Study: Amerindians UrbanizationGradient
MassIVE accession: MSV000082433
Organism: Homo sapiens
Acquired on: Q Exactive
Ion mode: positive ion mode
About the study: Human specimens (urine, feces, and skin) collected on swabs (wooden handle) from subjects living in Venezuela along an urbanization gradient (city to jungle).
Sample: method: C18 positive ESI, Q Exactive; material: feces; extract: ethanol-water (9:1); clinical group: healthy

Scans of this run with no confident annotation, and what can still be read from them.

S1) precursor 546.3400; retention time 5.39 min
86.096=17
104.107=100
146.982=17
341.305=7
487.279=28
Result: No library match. No confident formula. Small ions: 104.107 C5H14NO+, 86.096 C5H12N+.

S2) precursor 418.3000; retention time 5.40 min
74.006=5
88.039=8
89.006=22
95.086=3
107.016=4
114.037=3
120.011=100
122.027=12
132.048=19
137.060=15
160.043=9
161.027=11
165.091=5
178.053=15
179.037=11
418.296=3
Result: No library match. Tentative formulas, best first: C22H44NO4S+ 0.40. Small ions: 88.039 C3H6NO2+.

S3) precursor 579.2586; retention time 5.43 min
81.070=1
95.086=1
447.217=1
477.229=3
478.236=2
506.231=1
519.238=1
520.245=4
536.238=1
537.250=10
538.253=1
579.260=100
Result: C34H35N4O5+; most likely C34H34N4O5 as [M+H]+. No structure assigned. Estimated probability 0.76.
Peaks: 81.070 = C6H9+ | 95.086 = C7H11+ | 477.229 = C30H29N4O2+ | 506.231 = C33H32NO4+ (loss of CH3N3O) | 519.238 = C32H31N4O3+ (loss of C2H4O2) | 537.250 = C32H33N4O4+ (loss of C2H2O) | 579.260 = C34H35N4O5+ (precursor)

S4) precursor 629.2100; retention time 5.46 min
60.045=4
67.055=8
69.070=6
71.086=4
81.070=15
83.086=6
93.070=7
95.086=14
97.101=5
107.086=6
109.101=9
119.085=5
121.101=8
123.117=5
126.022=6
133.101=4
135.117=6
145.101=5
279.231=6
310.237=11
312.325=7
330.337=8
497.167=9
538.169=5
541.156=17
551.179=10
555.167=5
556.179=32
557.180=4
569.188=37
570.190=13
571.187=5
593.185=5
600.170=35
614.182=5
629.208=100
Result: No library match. Tentative formulas, best first: C32H34N2NaO10+ 0.09. Mass differences fit C2H4O2 to 569.188, C5H8O4 to 497.167. Small ions: 145.101 C11H13+, 123.117 C9H15+, 119.085 C9H11+, 109.101 C8H13+, 107.086 C8H11+, 97.101 C7H13+, 95.086 C7H11+, 93.070 C7H9+, 83.086 C6H11+, 81.070 C6H9+, 71.086 C5H11+, 69.070 C5H9+, 67.055 C5H7+, 60.045 C2H6NO+.

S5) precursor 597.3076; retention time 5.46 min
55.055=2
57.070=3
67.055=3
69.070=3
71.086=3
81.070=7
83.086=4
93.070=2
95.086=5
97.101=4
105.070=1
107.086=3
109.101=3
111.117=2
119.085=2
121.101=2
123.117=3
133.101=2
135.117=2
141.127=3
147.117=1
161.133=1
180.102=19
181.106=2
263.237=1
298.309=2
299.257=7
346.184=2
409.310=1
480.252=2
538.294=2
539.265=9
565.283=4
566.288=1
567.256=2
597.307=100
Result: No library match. No confident formula. Mass differences fit CH4O to 565.283. Small ions: 161.133 C12H17+, 147.117 C11H15+, 123.117 C9H15+, 119.085 C9H11+, 111.117 C8H15+, 109.101 C8H13+, 107.086 C8H11+, 105.070 C8H9+, 97.101 C7H13+, 95.086 C7H11+, 93.070 C7H9+, 83.086 C6H11+, 81.070 C6H9+, 71.086 C5H11+, 69.070 C5H9+, 67.055 C5H7+, 57.070 C4H9+, 55.055 C4H7+.

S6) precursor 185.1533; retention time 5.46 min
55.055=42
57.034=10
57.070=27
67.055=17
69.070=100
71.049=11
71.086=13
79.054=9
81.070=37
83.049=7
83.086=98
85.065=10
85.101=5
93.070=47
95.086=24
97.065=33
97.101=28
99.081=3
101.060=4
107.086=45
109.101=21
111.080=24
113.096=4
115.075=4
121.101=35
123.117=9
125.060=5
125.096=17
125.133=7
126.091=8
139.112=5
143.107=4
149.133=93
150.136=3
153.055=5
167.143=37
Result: Likely delta-Undecalactone, CCCCCCC1CCCC(=O)O1 or a close isomer (C11H20O2, [M+H]+). Estimated probability 0.80.
Peaks: 55.055 = C4H7+ | 57.034 = C3H5O+ | 57.070 = C4H9+ | 67.055 = C5H7+ | 69.070 = C5H9+ | 71.049 = C4H7O+ | 71.086 = C5H11+ | 79.054 = C6H7+ | 81.070 = C6H9+ | 83.049 = C5H7O+ | 83.086 = C6H11+ | 85.065 = C5H9O+ | 85.101 = C6H13+ | 93.070 = C7H9+ (loss of C4H12O2) | 95.086 = C7H11+ (loss of C4H10O2) | 97.065 = C6H9O+ (loss of C5H12O) | 97.101 = C7H13+ (loss of C4H8O2) | 107.086 = C8H11+ (loss of C3H10O2) | 109.101 = C8H13+ (loss of C3H8O2) | 111.080 = C7H11O+ (loss of C4H10O) | 115.075 = C6H11O2+ (loss of C5H10) | 123.117 = C9H15+ (loss of C2H6O2) | 125.096 = C8H13O+ (loss of C3H8O) | 125.133 = C9H17+ (loss of C2H4O2) | 139.112 = C9H15O+ (loss of C2H6O) | 149.133 = C11H17+ (loss of 2 H2O) | 167.143 = C11H19O+ (loss of H2O)
Ranked candidates: 0.22 delta-Undecalactone, CCCCCCC1CCCC(=O)O1 as [M+H]+ | 0.06 11-hydroxyundecanoic acid, O=C(O)CCCCCCCCCCO as [M+H-H2O]+ | 0.04 CCCCCCC1(C)CCC(=O)O1 as [M+H]+ | 0.68 something else

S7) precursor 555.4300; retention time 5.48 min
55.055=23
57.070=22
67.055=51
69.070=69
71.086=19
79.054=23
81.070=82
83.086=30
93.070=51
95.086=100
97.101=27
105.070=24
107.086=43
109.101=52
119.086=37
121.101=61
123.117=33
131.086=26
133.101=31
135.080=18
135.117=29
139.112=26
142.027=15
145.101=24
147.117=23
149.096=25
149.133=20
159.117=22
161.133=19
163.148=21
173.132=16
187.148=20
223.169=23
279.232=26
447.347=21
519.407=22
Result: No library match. No confident formula. Small ions: 173.132 C13H17+, 163.148 C12H19+, 161.133 C12H17+, 159.117 C12H15+, 149.133 C11H17+, 147.117 C11H15+, 145.101 C11H13+, 131.086 C10H11+, 123.117 C9H15+, 119.086 C9H11+, 109.101 C8H13+, 107.086 C8H11+, 105.070 C8H9+, 97.101 C7H13+, 95.086 C7H11+, 93.070 C7H9+, 83.086 C6H11+, 81.070 C6H9+, 79.054 C6H7+, 71.086 C5H11+, 69.070 C5H9+, 67.055 C5H7+, 57.070 C4H9+, 55.055 C4H7+.

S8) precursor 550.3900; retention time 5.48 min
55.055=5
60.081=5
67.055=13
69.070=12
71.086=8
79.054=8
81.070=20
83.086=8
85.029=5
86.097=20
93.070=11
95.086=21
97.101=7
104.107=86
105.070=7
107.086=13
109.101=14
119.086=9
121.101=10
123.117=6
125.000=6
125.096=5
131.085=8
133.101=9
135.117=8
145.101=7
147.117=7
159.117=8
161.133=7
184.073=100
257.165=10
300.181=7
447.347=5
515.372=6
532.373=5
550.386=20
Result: Tentative composition C28H57NO7P+. This scan alone may not settle the call. Estimated probability 0.82.
Peaks: 55.055 = C4H7+ | 60.081 = C3H10N+ | 67.055 = C5H7+ | 69.070 = C5H9+ | 71.086 = C5H11+ | 79.054 = C6H7+ | 81.070 = C6H9+ | 83.086 = C6H11+ | 85.029 = C4H5O2+ | 86.097 = C5H12N+ | 93.070 = C7H9+ | 95.086 = C7H11+ | 97.101 = C7H13+ | 104.107 = C5H14NO+ | 105.070 = C8H9+ | 107.086 = C8H11+ | 109.101 = C8H13+ | 119.086 = C9H11+ | 123.117 = C9H15+ | 125.000 = C2H6O4P+ | 125.096 = C8H13O+ | 131.085 = C10H11+ | 145.101 = C11H13+ | 147.117 = C11H15+ | 159.117 = C12H15+ | 161.133 = C12H17+ | 184.073 = C5H15NO4P+ | 447.347 = C28H47O4+ | 532.373 = C28H55NO6P+ (loss of H2O) | 550.386 = C28H57NO7P+ (precursor)

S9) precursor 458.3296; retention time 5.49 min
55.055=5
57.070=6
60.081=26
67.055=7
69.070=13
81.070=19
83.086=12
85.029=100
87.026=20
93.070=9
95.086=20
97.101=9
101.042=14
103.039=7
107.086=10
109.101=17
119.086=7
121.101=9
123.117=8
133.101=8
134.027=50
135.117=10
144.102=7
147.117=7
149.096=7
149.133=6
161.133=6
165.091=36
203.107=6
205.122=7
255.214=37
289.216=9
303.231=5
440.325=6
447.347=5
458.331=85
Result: Tentative composition C25H48NO4S+. Estimated probability 0.50.
Peaks: 55.055 = C4H7+ | 57.070 = C4H9+ | 60.081 = C3H10N+ | 67.055 = C5H7+ | 69.070 = C5H9+ | 81.070 = C6H9+ | 83.086 = C6H11+ | 85.029 = C4H5O2+ | 87.026 = C4H7S+ | 93.070 = C7H9+ | 95.086 = C7H11+ | 97.101 = C7H13+ | 101.042 = C5H9S+ | 103.039 = C4H7O3+ | 107.086 = C8H11+ | 109.101 = C8H13+ | 119.086 = C9H11+ | 123.117 = C9H15+ | 134.027 = C4H8NO2S+ | 144.102 = C7H14NO2+ | 147.117 = C11H15+ | 149.096 = C10H13O+ | 149.133 = C11H17+ | 161.133 = C12H17+ | 165.091 = C10H13O2+ | 203.107 = C13H15O2+ | 205.122 = C13H17O2+ | 255.214 = C16H31S+ | 458.331 = C25H48NO4S+ (precursor)

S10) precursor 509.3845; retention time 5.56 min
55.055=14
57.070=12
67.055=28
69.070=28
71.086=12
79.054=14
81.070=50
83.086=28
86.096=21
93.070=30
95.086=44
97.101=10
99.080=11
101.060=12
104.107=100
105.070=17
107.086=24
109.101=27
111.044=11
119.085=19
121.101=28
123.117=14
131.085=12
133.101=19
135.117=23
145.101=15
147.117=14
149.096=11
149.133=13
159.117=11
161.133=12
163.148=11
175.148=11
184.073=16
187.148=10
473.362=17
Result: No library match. No confident formula. Mass differences fit 2 H2O to 473.362. Small ions: 163.148 C12H19+, 161.133 C12H17+, 159.117 C12H15+, 149.133 C11H17+, 147.117 C11H15+, 145.101 C11H13+, 131.085 C10H11+, 123.117 C9H15+, 119.085 C9H11+, 109.101 C8H13+, 107.086 C8H11+, 105.070 C8H9+, 104.107 C5H14NO+, 97.101 C7H13+, 95.086 C7H11+, 93.070 C7H9+, 86.096 C5H12N+, 83.086 C6H11+, 81.070 C6H9+, 79.054 C6H7+, 71.086 C5H11+, 69.070 C5H9+, 67.055 C5H7+, 57.070 C4H9+, 55.055 C4H7+.

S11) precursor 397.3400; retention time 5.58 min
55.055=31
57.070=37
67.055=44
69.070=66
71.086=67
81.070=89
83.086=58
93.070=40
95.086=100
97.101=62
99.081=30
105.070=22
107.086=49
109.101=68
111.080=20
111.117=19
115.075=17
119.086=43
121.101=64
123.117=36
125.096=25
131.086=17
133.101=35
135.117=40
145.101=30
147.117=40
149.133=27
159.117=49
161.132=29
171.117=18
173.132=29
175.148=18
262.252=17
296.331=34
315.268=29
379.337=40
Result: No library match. Tentative formulas, best first: C23H45N2O3+ 0.31. Small ions: 173.132 C13H17+, 171.117 C13H15+, 161.132 C12H17+, 159.117 C12H15+, 149.133 C11H17+, 147.117 C11H15+, 145.101 C11H13+, 131.086 C10H11+, 123.117 C9H15+, 119.086 C9H11+, 111.117 C8H15+, 109.101 C8H13+, 107.086 C8H11+, 105.070 C8H9+, 97.101 C7H13+, 95.086 C7H11+, 93.070 C7H9+, 83.086 C6H11+, 81.070 C6H9+, 71.086 C5H11+, 69.070 C5H9+, 67.055 C5H7+, 57.070 C4H9+, 55.055 C4H7+.

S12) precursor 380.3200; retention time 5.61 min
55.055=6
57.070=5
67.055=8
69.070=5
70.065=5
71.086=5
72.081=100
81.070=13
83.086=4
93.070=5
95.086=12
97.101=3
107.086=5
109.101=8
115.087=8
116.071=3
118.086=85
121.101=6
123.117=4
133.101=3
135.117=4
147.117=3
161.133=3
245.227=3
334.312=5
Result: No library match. No confident formula. Small ions: 118.086 C5H12NO2+, 115.087 C5H11N2O+, 109.101 C8H13+, 95.086 C7H11+, 81.070 C6H9+, 72.081 C4H10N+, 70.065 C4H8N+, 67.055 C5H7+, 55.055 C4H7+.

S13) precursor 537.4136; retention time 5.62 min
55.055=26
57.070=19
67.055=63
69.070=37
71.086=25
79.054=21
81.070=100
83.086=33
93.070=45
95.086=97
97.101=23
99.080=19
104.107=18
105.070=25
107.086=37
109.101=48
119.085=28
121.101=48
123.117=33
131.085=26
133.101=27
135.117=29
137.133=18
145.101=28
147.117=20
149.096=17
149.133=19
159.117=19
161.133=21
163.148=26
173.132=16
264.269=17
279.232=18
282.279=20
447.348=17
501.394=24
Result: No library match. No confident formula. Mass differences fit 2 H2O to 501.394. Small ions: 173.132 C13H17+, 163.148 C12H19+, 161.133 C12H17+, 159.117 C12H15+, 149.133 C11H17+, 147.117 C11H15+, 145.101 C11H13+, 137.133 C10H17+, 131.085 C10H11+, 123.117 C9H15+, 119.085 C9H11+, 109.101 C8H13+, 107.086 C8H11+, 105.070 C8H9+, 104.107 C5H14NO+, 97.101 C7H13+, 95.086 C7H11+, 93.070 C7H9+, 83.086 C6H11+, 81.070 C6H9+, 79.054 C6H7+, 71.086 C5H11+, 69.070 C5H9+, 67.055 C5H7+, 57.070 C4H9+, 55.055 C4H7+.

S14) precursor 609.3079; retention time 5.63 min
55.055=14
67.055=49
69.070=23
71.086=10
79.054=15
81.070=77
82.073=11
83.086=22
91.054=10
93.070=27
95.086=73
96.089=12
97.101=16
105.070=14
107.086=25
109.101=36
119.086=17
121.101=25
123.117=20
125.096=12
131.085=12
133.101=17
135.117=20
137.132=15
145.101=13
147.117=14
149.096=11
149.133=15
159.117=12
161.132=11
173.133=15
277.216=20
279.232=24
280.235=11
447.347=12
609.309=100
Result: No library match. Tentative formulas, best first: C28H49O14+ 0.19; C35H45O9+ 0.09. Small ions: 173.133 C13H17+, 161.132 C12H17+, 159.117 C12H15+, 149.133 C11H17+, 147.117 C11H15+, 145.101 C11H13+, 137.132 C10H17+, 131.085 C10H11+, 123.117 C9H15+, 119.086 C9H11+, 109.101 C8H13+, 107.086 C8H11+, 105.070 C8H9+, 97.101 C7H13+, 95.086 C7H11+, 93.070 C7H9+, 91.054 C7H7+, 83.086 C6H11+, 81.070 C6H9+, 79.054 C6H7+, 71.086 C5H11+, 69.070 C5H9+, 67.055 C5H7+, 55.055 C4H7+.

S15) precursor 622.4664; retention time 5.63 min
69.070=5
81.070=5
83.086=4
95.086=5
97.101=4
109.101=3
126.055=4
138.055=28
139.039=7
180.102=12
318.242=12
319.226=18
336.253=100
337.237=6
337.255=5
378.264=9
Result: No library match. Tentative formulas, best first: C36H64NO7+ 0.52. Assuming C36H64NO7+: assigned ions: 378.264 C22H36NO4+, 337.237 C20H33O4+, 336.253 C20H34NO3+, 319.226 C20H31O3+, 318.242 C20H32NO2+, 180.102 C10H14NO2+, 139.039 C7H7O3+, 138.055 C7H8NO2+, 126.055 C6H8NO2+, 97.101 C7H13+, 95.086 C7H11+, 83.086 C6H11+, 81.070 C6H9+, 69.070 C5H9+.

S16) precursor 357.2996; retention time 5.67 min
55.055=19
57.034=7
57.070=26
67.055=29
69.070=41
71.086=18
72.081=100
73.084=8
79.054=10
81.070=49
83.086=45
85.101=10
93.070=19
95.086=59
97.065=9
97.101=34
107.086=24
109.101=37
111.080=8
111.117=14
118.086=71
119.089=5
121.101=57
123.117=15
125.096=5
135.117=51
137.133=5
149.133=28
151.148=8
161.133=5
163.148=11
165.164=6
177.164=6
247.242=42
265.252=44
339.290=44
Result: Composition C21H41O4+; not identified further. Estimated probability 1.00.
Peaks: 55.055 = C4H7+ | 57.034 = C3H5O+ | 57.070 = C4H9+ | 67.055 = C5H7+ | 69.070 = C5H9+ | 71.086 = C5H11+ | 79.054 = C6H7+ | 81.070 = C6H9+ | 83.086 = C6H11+ | 85.101 = C6H13+ | 93.070 = C7H9+ | 95.086 = C7H11+ | 97.065 = C6H9O+ | 97.101 = C7H13+ | 107.086 = C8H11+ | 109.101 = C8H13+ | 111.080 = C7H11O+ | 111.117 = C8H15+ | 123.117 = C9H15+ | 125.096 = C8H13O+ | 137.133 = C10H17+ | 149.133 = C11H17+ | 151.148 = C11H19+ | 161.133 = C12H17+ | 163.148 = C12H19+ | 165.164 = C12H21+ | 177.164 = C13H21+ | 247.242 = C18H31+ | 265.252 = C18H33O+ (loss of C3H8O3) | 339.290 = C21H39O3+ (loss of H2O)
